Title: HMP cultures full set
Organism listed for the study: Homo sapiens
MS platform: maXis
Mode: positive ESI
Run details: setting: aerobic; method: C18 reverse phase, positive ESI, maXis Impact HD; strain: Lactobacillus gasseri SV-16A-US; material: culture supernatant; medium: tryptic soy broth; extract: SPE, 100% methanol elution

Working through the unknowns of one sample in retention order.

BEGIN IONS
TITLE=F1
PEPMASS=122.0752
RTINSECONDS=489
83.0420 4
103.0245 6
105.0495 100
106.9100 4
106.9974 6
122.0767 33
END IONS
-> Ion formula probably C3H12N3S+. This scan alone may not settle the call.

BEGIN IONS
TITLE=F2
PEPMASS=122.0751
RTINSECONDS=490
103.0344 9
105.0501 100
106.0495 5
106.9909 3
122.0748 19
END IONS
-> Ion formula probably C3H12N3S+. This scan alone may not settle the call.

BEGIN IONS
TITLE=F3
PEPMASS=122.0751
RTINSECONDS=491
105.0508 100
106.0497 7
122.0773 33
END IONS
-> Ion formula probably C3H12N3S+. This scan alone may not settle the call.
